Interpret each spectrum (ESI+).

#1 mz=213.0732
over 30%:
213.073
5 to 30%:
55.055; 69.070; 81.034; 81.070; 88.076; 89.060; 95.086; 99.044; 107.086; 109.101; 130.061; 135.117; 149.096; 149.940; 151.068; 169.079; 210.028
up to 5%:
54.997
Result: By mass alone: 99.044 C5H7O2+, 89.060 C4H9O2+, 81.070 C6H9+, 69.070 C5H9+, 55.055 C4H7+. No confident formula. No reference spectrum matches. Eluted at 12.3 min.

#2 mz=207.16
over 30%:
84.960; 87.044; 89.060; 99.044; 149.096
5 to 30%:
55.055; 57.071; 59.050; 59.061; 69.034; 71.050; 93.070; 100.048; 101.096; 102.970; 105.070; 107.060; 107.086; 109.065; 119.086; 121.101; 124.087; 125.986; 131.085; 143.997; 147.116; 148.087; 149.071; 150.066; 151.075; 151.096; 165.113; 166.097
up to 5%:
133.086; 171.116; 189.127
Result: By mass alone: 124.087 C6H10N3+, 107.060 C6H7N2+, 101.096 C6H13O+, 89.060 C4H9O2+, 59.061 C2H7N2+, 59.050 C3H7O+, 57.071 C4H9+. No confident formula. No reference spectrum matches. Eluted at 12.4 min.

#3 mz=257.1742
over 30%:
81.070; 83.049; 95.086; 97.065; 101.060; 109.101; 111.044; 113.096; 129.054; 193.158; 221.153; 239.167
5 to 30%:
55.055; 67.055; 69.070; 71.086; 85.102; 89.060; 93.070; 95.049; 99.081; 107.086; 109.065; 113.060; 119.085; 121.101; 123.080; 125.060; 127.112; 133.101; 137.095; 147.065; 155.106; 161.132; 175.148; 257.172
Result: By mass alone: 127.112 C8H15O+, 121.101 C9H13+, 113.060 C6H9O2+, 111.044 C6H7O2+, 109.101 C8H13+, 109.065 C7H9O+, 107.086 C8H11+, 101.060 C5H9O2+, 99.081 C6H11O+, 97.065 C6H9O+, 95.086 C7H11+, 95.049 C6H7O+, 93.070 C7H9+, 89.060 C4H9O2+, 85.102 C6H13+, 83.049 C5H7O+, 81.070 C6H9+, 71.086 C5H11+, 69.070 C5H9+, 67.055 C5H7+, 55.055 C4H7+. No confident formula. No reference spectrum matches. Eluted at 12.2 min.

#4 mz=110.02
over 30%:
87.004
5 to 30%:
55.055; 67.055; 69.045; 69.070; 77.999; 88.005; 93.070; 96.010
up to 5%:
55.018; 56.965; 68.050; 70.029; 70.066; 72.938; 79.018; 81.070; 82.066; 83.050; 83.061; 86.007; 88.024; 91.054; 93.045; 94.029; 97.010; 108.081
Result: No confident formula. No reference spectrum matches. Eluted at 12.2 min.

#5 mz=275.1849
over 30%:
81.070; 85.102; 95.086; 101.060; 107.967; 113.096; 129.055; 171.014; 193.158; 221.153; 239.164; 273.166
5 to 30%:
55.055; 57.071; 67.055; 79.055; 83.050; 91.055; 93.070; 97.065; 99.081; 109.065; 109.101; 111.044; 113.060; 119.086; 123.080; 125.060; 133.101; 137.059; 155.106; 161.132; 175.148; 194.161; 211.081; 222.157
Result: By mass alone: 113.096 C7H13O+, 113.060 C6H9O2+, 109.101 C8H13+, 101.060 C5H9O2+, 99.081 C6H11O+, 97.065 C6H9O+, 95.086 C7H11+, 93.070 C7H9+, 91.055 C7H7+, 85.102 C6H13+, 83.050 C5H7O+, 81.070 C6H9+, 79.055 C6H7+, 67.055 C5H7+, 57.071 C4H9+, 55.055 C4H7+. No confident formula. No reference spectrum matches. Eluted at 12.4 min.

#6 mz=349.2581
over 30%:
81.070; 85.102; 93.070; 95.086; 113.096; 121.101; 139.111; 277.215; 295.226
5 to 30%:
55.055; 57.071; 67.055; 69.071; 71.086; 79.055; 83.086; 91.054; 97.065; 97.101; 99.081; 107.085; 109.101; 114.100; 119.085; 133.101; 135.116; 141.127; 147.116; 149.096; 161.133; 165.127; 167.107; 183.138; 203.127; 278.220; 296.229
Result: By mass alone: 161.133 C12H17+, 121.101 C9H13+, 119.085 C9H11+, 113.096 C7H13O+, 109.101 C8H13+, 107.085 C8H11+, 99.081 C6H11O+, 97.101 C7H13+, 97.065 C6H9O+, 95.086 C7H11+, 93.070 C7H9+, 91.054 C7H7+, 85.102 C6H13+, 83.086 C6H11+, 81.070 C6H9+, 79.055 C6H7+, 71.086 C5H11+, 69.071 C5H9+, 67.055 C5H7+, 57.071 C4H9+, 55.055 C4H7+. No confident formula. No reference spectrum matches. Eluted at 12.3 min.

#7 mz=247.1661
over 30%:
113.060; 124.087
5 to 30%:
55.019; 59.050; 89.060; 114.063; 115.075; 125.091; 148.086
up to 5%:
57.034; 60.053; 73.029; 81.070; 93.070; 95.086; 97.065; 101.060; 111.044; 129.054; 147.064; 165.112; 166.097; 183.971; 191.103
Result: Possibly a dimer of the ion at 124.087. By mass alone: 124.087 C6H10N3+, 115.075 C6H11O2+, 113.060 C6H9O2+, 89.060 C4H9O2+, 59.050 C3H7O+, 55.019 C3H3O+. No confident formula. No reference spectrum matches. Eluted at 12.4 min.

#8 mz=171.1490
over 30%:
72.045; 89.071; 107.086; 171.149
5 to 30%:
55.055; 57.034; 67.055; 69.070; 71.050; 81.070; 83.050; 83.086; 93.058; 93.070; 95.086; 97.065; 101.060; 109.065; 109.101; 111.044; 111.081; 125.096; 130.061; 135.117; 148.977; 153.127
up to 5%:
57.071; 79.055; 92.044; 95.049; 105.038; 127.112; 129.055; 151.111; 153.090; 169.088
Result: By mass alone: 111.081 C7H11O+, 109.101 C8H13+, 97.065 C6H9O+, 95.086 C7H11+, 89.071 C3H9N2O+, 83.086 C6H11+, 83.050 C5H7O+, 81.070 C6H9+, 72.045 C3H6NO+, 71.050 C4H7O+, 69.070 C5H9+, 67.055 C5H7+, 57.034 C3H5O+, 55.055 C4H7+. No confident formula. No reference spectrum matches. Eluted at 12.4 min.

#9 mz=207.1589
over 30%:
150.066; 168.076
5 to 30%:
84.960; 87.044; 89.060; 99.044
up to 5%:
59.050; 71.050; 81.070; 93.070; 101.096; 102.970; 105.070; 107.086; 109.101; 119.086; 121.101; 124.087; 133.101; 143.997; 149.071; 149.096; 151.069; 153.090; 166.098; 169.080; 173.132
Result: By mass alone: 89.060 C4H9O2+. No confident formula. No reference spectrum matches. Eluted at 12.3 min.

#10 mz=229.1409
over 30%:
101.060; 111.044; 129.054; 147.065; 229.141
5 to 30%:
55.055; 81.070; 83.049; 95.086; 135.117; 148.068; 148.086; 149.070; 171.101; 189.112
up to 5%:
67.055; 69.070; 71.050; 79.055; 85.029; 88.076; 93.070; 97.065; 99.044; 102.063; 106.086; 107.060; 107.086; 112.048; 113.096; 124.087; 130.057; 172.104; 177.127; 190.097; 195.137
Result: No confident formula. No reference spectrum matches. Eluted at 12.2 min.

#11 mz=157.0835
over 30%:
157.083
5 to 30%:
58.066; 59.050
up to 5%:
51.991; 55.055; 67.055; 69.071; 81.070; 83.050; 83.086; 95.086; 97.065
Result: By mass alone: 83.050 C5H7O+, 59.050 C3H7O+. No confident formula. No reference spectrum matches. Eluted at 12.3 min.

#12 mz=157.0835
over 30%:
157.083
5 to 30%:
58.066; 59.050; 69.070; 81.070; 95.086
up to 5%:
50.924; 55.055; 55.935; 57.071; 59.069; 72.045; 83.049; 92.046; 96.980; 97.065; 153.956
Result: By mass alone: 83.049 C5H7O+, 59.050 C3H7O+. No confident formula. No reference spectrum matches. Eluted at 12.3 min.

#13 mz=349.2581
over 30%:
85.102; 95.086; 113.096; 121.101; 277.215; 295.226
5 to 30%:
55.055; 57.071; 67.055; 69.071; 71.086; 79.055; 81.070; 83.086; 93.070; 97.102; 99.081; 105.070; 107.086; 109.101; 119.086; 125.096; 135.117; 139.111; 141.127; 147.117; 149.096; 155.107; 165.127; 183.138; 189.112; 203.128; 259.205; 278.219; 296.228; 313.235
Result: By mass alone: 135.117 C10H15+, 121.101 C9H13+, 119.086 C9H11+, 113.096 C7H13O+, 109.101 C8H13+, 107.086 C8H11+, 105.070 C8H9+, 99.081 C6H11O+, 97.102 C7H13+, 95.086 C7H11+, 93.070 C7H9+, 85.102 C6H13+, 83.086 C6H11+, 81.070 C6H9+, 79.055 C6H7+, 71.086 C5H11+, 69.071 C5H9+, 67.055 C5H7+, 57.071 C4H9+. No confident formula. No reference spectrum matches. Eluted at 12.3 min.

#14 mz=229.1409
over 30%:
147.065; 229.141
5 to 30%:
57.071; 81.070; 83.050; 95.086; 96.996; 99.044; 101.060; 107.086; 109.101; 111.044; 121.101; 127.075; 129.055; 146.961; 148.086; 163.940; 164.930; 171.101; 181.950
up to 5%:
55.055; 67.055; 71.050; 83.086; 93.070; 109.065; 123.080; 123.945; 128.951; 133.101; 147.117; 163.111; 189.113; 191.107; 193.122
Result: By mass alone: 57.071 C4H9+. No confident formula. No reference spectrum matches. Eluted at 12.4 min.

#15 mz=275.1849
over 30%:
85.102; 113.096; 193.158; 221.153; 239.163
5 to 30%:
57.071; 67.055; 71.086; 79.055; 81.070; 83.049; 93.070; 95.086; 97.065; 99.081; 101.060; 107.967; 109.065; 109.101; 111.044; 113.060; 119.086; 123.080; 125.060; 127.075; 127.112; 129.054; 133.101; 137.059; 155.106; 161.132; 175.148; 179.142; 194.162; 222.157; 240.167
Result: By mass alone: 119.086 C9H11+, 113.096 C7H13O+, 113.060 C6H9O2+, 109.101 C8H13+, 101.060 C5H9O2+, 99.081 C6H11O+, 97.065 C6H9O+, 95.086 C7H11+, 93.070 C7H9+, 85.102 C6H13+, 83.049 C5H7O+, 81.070 C6H9+, 79.055 C6H7+, 71.086 C5H11+, 67.055 C5H7+, 57.071 C4H9+. No confident formula. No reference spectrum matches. Eluted at 12.3 min.

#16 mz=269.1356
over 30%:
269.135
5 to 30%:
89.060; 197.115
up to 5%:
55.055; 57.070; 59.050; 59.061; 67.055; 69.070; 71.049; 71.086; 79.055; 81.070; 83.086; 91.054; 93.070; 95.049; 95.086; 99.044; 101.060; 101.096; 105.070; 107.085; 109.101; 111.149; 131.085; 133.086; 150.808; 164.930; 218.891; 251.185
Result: By mass alone: 131.085 C10H11+, 109.101 C8H13+, 107.085 C8H11+, 105.070 C8H9+, 101.096 C6H13O+, 101.060 C5H9O2+, 99.044 C5H7O2+, 95.086 C7H11+, 93.070 C7H9+, 91.054 C7H7+, 89.060 C4H9O2+, 83.086 C6H11+, 81.070 C6H9+, 79.055 C6H7+, 71.086 C5H11+, 69.070 C5H9+, 67.055 C5H7+, 59.061 C2H7N2+, 59.050 C3H7O+, 57.070 C4H9+, 55.055 C4H7+. No confident formula. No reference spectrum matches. Eluted at 12.3 min.

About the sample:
Organism: Streptomyces griseoflavus
Mass spectrometer: Q Exactive
Preparation in this study: LC-purified hormaomycin analysed on a Q Exactive mass spectrometer.
Sample metadata: method: Q Exactive; strain: W384; run type: standard; material: hormaomycin (LC purified)
Title: hormaomycin (Streptomyces griseoflavus W384)
